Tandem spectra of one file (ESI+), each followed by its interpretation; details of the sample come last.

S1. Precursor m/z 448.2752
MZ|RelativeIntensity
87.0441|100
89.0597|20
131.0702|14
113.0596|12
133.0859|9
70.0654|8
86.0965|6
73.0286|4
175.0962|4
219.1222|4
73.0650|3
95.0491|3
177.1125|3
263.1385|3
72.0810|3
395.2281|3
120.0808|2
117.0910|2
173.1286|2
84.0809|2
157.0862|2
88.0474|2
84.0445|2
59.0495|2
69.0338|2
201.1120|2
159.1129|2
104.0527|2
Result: Best ion formula, uncertain: C18H42NO11+. Estimated probability 0.66. RT = 148 s.
Fragment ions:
  133.0859 C6H13O3+
  131.0702 C6H11O3+
  113.0596 C6H9O2+
  89.0597 C4H9O2+
  87.0441 C4H7O2+
  73.0286 C3H5O2+

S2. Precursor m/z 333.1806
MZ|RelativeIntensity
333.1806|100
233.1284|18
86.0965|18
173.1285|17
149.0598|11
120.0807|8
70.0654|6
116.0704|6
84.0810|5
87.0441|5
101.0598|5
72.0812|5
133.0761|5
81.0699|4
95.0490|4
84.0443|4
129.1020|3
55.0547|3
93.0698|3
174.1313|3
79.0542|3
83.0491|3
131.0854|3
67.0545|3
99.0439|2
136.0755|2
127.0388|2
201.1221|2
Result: Formula candidates: C18H25N2O4+ 0.59. If right, neutral C18H24N2O4, [M+H]+. Assuming C18H25N2O4+: assigned ions: 233.1284 C13H17N2O2+, 173.1285 C8H17N2O2+, 149.0598 C9H9O2+, 136.0755 C8H10NO+, 133.0761 C8H9N2+, 131.0854 C10H11+, 129.1020 C6H13N2O+, 127.0388 C6H7O3+, 120.0807 C8H10N+, 116.0704 C5H10NO2+, 101.0598 C5H9O2+, 99.0439 C5H7O2+, 95.0490 C6H7O+, 93.0698 C7H9+, 87.0441 C4H7O2+, 86.0965 C5H12N+, 84.0810 C5H10N+, 84.0443 C4H6NO+, 83.0491 C5H7O+, 81.0699 C6H9+, 79.0542 C6H7+, 72.0812 C4H10N+, 70.0654 C4H8N+, 67.0545 C5H7+, 55.0547 C4H7+. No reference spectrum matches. RT = 151 s

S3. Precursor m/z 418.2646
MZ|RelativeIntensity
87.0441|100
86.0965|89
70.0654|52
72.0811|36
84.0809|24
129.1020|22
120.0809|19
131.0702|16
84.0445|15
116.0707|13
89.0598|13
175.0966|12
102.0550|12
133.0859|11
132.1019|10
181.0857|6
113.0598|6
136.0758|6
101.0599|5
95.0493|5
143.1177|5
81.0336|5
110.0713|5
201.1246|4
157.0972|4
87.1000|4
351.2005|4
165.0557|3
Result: Best ion formula, uncertain: C17H40NO10+. Estimated probability 0.59. RT = 153 s.
Fragment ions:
  181.0857 C10H13O3+
  175.0966 C8H15O4+
  133.0859 C6H13O3+
  131.0702 C6H11O3+
  113.0598 C6H9O2+
  101.0599 C5H9O2+
  95.0493 C6H7O+
  89.0598 C4H9O2+
  87.0441 C4H7O2+
  81.0336 C5H5O+

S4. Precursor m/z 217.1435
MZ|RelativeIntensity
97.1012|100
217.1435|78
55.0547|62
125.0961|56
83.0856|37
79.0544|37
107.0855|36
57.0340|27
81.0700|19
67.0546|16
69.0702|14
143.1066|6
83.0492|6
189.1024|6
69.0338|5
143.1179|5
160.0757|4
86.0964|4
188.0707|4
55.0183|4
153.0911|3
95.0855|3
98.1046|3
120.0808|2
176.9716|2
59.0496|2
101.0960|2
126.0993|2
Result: Tentatively the lipid MG 8:0;O (C11H22O5, [M+H-H2O]+). Estimated probability 0.78. RT = 152 s.
Fragment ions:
  217.1435 precursor
  143.1066 C8H15O2+ loss of C3H6O2
  125.0961 C8H13O+ loss of C3H8O3
  107.0855 C8H11+ loss of C3H10O4
  97.1012 C7H13+ loss of C4H8O4
  83.0856 C6H11+ loss of C5H10O4
  83.0492 C5H7O+ loss of C6H14O3
  81.0700 C6H9+ loss of C5H12O4
  79.0544 C6H7+ loss of C5H14O4
  69.0702 C5H9+ loss of C6H12O4
  69.0338 C4H5O+ loss of C7H16O3
  67.0546 C5H7+ loss of C6H14O4
  57.0340 C3H5O+ loss of C8H16O3
  55.0547 C4H7+ loss of C7H14O4

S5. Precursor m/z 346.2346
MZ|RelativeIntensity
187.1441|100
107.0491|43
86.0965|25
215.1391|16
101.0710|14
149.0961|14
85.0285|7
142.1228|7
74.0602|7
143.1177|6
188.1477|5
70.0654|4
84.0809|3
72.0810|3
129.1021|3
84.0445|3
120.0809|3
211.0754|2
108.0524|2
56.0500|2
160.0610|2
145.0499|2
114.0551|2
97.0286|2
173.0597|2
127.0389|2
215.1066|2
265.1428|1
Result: Tentatively Thr-Leu-Ile, CCC(C)C(NC(=O)C(CC(C)C)NC(=O)C(N)C(C)O)C(=O)O or a related isomer (C16H31N3O5, [M+H]+). Class: Polypeptides. Estimated probability 0.50. RT = 151 s.
Fragment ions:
  215.1391 C10H19N2O3+ loss of C6H13NO2
  187.1441 C9H19N2O2+ loss of C7H13NO3
  149.0961 C10H13O+ loss of C6H19N3O4
  143.1177 C7H15N2O+
  142.1228 C8H16NO+
  107.0491 C7H7O+
  101.0710 C4H9N2O+
  86.0965 C5H12N+
  85.0285 C4H5O2+
  74.0602 C3H8NO+

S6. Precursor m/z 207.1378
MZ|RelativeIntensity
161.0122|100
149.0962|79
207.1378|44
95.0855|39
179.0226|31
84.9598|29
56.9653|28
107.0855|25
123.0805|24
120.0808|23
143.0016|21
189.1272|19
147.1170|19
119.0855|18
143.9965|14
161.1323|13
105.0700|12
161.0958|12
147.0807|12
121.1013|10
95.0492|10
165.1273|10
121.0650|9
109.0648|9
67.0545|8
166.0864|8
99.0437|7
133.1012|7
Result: Precursor loses H2O to 189.1272, CH2O2 to 161.1323, C2H6O to 161.0958, C2H4O2 to 147.1170. By mass alone: 161.1323 C12H17+, 149.0962 C10H13O+, 147.1170 C11H15+, 133.1012 C10H13+, 123.0805 C8H11O+, 121.1013 C9H13+, 121.0650 C8H9O+, 119.0855 C9H11+, 107.0855 C8H11+, 105.0700 C8H9+, 95.0855 C7H11+, 67.0545 C5H7+. No formula scored well. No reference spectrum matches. RT = 157 s

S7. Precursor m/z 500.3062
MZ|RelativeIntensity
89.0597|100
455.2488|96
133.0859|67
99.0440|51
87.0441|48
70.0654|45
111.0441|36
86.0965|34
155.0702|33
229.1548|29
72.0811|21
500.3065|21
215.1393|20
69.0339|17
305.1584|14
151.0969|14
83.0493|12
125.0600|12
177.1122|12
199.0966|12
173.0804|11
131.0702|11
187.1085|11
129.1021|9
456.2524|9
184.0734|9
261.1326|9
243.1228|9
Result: Best ion formula, uncertain: C22H46NO11+. Estimated probability 0.64. RT = 154 s.
Fragment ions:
  500.3065 precursor
  455.2488 C20H39O11+ loss of C2H7N
  261.1326 C12H21O6+
  243.1228 C12H19O5+
  199.0966 C10H15O4+
  177.1122 C8H17O4+
  173.0804 C8H13O4+
  155.0702 C8H11O3+
  151.0969 C6H15O4+
  133.0859 C6H13O3+
  131.0702 C6H11O3+
  125.0600 C7H9O2+
  111.0441 C6H7O2+
  99.0440 C5H7O2+
  89.0597 C4H9O2+
  87.0441 C4H7O2+
  83.0493 C5H7O+
  69.0339 C4H5O+

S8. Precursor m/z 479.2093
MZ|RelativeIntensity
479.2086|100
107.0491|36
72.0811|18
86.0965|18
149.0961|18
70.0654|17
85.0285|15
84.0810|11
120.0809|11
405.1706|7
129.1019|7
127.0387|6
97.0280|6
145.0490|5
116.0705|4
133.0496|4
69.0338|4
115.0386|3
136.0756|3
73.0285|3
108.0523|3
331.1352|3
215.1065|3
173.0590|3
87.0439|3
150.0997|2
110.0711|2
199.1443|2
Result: By mass alone: 120.0809 C8H10N+, 116.0705 C5H10NO2+, 115.0386 C5H7O3+, 110.0711 C5H8N3+, 87.0439 C4H7O2+, 86.0965 C5H12N+, 85.0285 C4H5O2+, 84.0810 C5H10N+, 73.0285 C3H5O2+, 72.0811 C4H10N+, 70.0654 C4H8N+, 69.0338 C4H5O+. Possible markers: 120.0809 (phenylalanine immonium), 86.0965 (leucine or isoleucine immonium), 84.0810 (lysine or pipecolate immonium). Formula candidates: C17H31N6O10+ 0.08. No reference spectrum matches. RT = 152 s

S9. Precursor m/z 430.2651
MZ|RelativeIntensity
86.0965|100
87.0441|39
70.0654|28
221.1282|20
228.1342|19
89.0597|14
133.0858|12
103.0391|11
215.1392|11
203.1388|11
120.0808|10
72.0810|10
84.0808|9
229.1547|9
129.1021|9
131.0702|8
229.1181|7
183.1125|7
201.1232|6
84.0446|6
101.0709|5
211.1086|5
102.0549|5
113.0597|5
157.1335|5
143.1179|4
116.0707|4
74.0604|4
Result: The ion is C18H40NO10+. A better scan would help confirm this. Estimated probability 0.94. RT = 148 s.
Fragment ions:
  133.0858 C6H13O3+
  131.0702 C6H11O3+
  113.0597 C6H9O2+
  103.0391 C4H7O3+
  89.0597 C4H9O2+
  87.0441 C4H7O2+

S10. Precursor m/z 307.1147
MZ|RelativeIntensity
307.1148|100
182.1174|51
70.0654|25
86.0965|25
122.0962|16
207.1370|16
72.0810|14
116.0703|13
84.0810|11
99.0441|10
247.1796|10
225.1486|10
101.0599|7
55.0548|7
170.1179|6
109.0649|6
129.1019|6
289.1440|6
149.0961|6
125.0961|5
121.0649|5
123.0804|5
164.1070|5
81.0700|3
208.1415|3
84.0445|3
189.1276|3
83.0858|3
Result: By mass alone: 122.0962 C8H12N+, 121.0649 C8H9O+, 116.0703 C5H10NO2+, 109.0649 C7H9O+, 101.0599 C5H9O2+, 99.0441 C5H7O2+, 86.0965 C5H12N+, 84.0810 C5H10N+, 84.0445 C4H6NO+, 83.0858 C6H11+, 81.0700 C6H9+, 72.0810 C4H10N+, 70.0654 C4H8N+, 55.0548 C4H7+. Possible markers: 86.0965 (leucine or isoleucine immonium), 84.0810 (lysine or pipecolate immonium), 70.0654 (proline immonium). No formula scored well. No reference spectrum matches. RT = 152 s

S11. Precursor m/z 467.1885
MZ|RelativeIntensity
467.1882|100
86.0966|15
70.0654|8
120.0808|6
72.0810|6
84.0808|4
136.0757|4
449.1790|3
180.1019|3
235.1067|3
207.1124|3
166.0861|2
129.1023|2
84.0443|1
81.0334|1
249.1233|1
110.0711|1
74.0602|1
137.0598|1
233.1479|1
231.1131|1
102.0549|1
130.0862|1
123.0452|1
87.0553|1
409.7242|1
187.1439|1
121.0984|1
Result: Precursor loses H2O to 449.1790. By mass alone: 120.0808 C8H10N+, 110.0711 C5H8N3+, 102.0549 C4H8NO2+, 87.0553 C3H7N2O+, 86.0966 C5H12N+, 84.0808 C5H10N+, 84.0443 C4H6NO+, 74.0602 C3H8NO+, 72.0810 C4H10N+, 70.0654 C4H8N+. Possible markers: 120.0808 (phenylalanine immonium), 86.0966 (leucine or isoleucine immonium), 84.0808 (lysine or pipecolate immonium). Formula candidates: C19H27N6O8+ 0.38; C18H31N2O12+ 0.16. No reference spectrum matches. RT = 155 s

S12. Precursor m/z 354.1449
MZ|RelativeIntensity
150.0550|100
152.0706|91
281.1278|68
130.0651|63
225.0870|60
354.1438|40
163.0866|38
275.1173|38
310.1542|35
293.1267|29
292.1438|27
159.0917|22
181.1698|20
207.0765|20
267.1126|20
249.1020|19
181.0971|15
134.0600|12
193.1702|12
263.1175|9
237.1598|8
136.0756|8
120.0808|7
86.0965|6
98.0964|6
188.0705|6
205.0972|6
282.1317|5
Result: Ion C19H20N3O4+, likely [M+H]+ of C19H19N3O4; structure open. Estimated probability 0.87. RT = 149 s.
Fragment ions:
  354.1438 precursor
  310.1542 C18H20N3O2+ loss of CO2
  293.1267 C18H17N2O2+ loss of CH3NO2
  292.1438 C18H18N3O+ loss of CH2O3
  281.1278 C17H17N2O2+ loss of C2H3NO2
  275.1173 C18H15N2O+ loss of CH5NO3
  267.1126 C16H15N2O2+ loss of C3H5NO2
  263.1175 C17H15N2O+ loss of C2H5NO3
  249.1020 C16H13N2O+ loss of C3H7NO3
  225.0870 C10H13N2O4+ loss of C9H7N
  207.0765 C10H11N2O3+ loss of C9H9NO
  205.0972 C11H13N2O2+ loss of C8H7NO2
  188.0705 C11H10NO2+ loss of C8H10N2O2
  181.0971 C9H13N2O2+ loss of C10H7NO2
  163.0866 C9H11N2O+ loss of C10H9NO3
  159.0917 C10H11N2+ loss of C9H9NO4
  152.0706 C8H10NO2+
  150.0550 C8H8NO2+
  136.0756 C8H10NO+
  134.0600 C8H8NO+
  130.0651 C9H8N+
  120.0808 C8H10N+
  98.0964 C6H12N+
  86.0965 C5H12N+
Candidates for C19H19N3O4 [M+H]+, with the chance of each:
  Cc1ncc(CO)c(C2NC(C(=O)O)Cc3c2[nH]c2ccccc32)c1O 46%
  Cc1ncc(CO)c(C=NC(Cc2c[nH]c3ccccc23)C(=O)O)c1O 9%
  O=C(O)C1=CC(=CC=NC(Cc2c[nH]c3ccccc23)C(=O)O)CCN1 3%
  none of these 42%

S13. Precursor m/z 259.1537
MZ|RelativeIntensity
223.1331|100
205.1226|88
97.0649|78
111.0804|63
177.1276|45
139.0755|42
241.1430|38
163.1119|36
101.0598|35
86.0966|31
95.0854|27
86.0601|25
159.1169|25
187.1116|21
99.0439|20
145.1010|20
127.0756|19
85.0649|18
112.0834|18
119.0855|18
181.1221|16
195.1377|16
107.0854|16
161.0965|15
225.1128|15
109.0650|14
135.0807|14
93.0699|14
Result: Precursor loses H2O to 241.1430, 2 H2O to 223.1331, 3 H2O to 205.1226, CH2O2 + H2O to 195.1377. By mass alone: 127.0756 C7H11O2+, 109.0650 C7H9O+, 107.0854 C8H11+, 101.0598 C5H9O2+, 97.0649 C6H9O+, 95.0854 C7H11+, 93.0699 C7H9+, 86.0966 C5H12N+, 86.0601 C4H8NO+, 85.0649 C5H9O+. Possible markers: 86.0966 (leucine or isoleucine immonium). No formula scored well. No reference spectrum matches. RT = 149 s

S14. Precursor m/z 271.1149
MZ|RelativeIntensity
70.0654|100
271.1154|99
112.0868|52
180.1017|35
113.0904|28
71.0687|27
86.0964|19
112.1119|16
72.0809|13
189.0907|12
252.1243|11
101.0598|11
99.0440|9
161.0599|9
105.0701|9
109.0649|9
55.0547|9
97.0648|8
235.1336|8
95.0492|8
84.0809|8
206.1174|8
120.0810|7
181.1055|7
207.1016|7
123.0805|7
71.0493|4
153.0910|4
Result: By mass alone: 120.0810 C8H10N+, 112.1119 C7H14N+, 112.0868 C5H10N3+, 109.0649 C7H9O+, 105.0701 C8H9+, 101.0598 C5H9O2+, 95.0492 C6H7O+, 86.0964 C5H12N+, 84.0809 C5H10N+, 72.0809 C4H10N+, 70.0654 C4H8N+, 55.0547 C4H7+. Possible markers: 86.0964 (leucine or isoleucine immonium), 70.0654 (proline immonium). No formula scored well. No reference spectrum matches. RT = 150 s

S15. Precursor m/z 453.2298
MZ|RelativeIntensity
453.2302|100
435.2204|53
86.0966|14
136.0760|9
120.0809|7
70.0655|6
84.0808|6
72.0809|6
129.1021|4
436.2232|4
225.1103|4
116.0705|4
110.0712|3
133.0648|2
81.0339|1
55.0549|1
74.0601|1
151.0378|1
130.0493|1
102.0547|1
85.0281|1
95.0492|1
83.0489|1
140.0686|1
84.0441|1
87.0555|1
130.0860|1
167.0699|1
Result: Precursor loses H2O to 435.2204. By mass alone: 136.0760 C8H10NO+, 120.0809 C8H10N+, 116.0705 C5H10NO2+, 110.0712 C5H8N3+, 86.0966 C5H12N+, 84.0808 C5H10N+, 72.0809 C4H10N+, 70.0655 C4H8N+. Possible markers: 136.0760 (tyrosine immonium), 86.0966 (leucine or isoleucine immonium). Formula candidates: C16H33N6O9+ 0.19; C25H30FN4O3+ 0.13. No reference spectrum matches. RT = 148 s

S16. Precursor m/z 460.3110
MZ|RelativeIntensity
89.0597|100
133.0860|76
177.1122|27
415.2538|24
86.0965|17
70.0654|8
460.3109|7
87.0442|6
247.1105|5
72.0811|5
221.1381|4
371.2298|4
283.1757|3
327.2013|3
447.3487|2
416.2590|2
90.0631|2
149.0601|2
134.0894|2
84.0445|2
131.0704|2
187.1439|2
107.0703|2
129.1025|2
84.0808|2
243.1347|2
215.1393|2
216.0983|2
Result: Tentatively PEG-10EO, CCOCCOCCOCCOCCOCCOCCOCCOCCOCCO (C20H42O10, [M+NH4]+). Estimated probability 0.53. RT = 157 s.
Fragment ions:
  460.3109 precursor
  415.2538 C18H39O10+ loss of C2H7N
  177.1122 C8H17O4+
  133.0860 C6H13O3+
  89.0597 C4H9O2+
  87.0442 C4H7O2+
Candidates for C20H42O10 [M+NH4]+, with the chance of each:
  PEG-10EO, CCOCCOCCOCCOCCOCCOCCOCCOCCOCCO 53%
  none of these 47%

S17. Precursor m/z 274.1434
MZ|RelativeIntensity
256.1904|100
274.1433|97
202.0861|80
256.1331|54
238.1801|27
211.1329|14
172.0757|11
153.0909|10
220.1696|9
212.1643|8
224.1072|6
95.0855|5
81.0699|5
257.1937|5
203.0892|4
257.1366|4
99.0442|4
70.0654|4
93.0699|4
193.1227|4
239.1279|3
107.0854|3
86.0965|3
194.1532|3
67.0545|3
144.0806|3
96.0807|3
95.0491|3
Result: The ion is C16H20NO3+. Estimated probability 0.90. RT = 150 s.
Fragment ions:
  274.1433 precursor
  256.1331 C16H18NO2+ loss of H2O
  224.1072 C15H14NO+ loss of CH6O2
  202.0861 C12H12NO2+ loss of C4H8O
  172.0757 C11H10NO+ loss of C5H10O2
  153.0909 C9H13O2+ loss of C7H7NO
  99.0442 C5H7O2+ loss of C11H13NO
  95.0855 C7H11+ loss of C9H9NO3
  81.0699 C6H9+ loss of C10H11NO3
  70.0654 C4H8N+
Candidates, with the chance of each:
  Edulinine, COc1c(CC(O)C(C)(C)O)c(=O)n(C)c2ccccc12 as [M+H-H2O]+ 21%
  C=C(C)C(O)Cc1c(OC)c2ccccc2n(C)c1=O as [M+H]+ 4%
  none of these 75%

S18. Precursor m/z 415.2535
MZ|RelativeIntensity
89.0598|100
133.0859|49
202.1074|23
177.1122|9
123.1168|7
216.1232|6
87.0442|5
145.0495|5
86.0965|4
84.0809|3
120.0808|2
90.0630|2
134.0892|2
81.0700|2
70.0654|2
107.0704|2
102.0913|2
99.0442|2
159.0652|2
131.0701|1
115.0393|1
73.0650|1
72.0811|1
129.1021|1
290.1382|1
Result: Tentatively Nonaethylene glycol, OCCOCCOCCOCCOCCOCCOCCOCCOCCO or a related isomer (C18H38O10, [M+H]+). Estimated probability 0.67. RT = 156 s.
Fragment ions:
  177.1122 C8H17O4+
  145.0495 C6H9O4+
  133.0859 C6H13O3+
  123.1168 C9H15+
  89.0598 C4H9O2+
  87.0442 C4H7O2+
Candidates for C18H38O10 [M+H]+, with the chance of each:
  Nonaethylene glycol, OCCOCCOCCOCCOCCOCCOCCOCCOCCO 37%
  none of these 63%

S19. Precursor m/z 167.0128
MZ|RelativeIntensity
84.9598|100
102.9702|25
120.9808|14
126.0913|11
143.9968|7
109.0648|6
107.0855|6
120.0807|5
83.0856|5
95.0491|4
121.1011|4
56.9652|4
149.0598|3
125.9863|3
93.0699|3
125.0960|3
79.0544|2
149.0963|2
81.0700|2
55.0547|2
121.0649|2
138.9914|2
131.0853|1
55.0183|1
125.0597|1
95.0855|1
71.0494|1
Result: Likely inorganic or metal-containing ion. Estimated probability 0.80. RT = 148 s

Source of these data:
Species: Homo sapiens
MS platform: Q Exactive
Material: feces
Method: C18 RP-UHPLC Q Exactive positive
Dose: 10 mg feces
Study: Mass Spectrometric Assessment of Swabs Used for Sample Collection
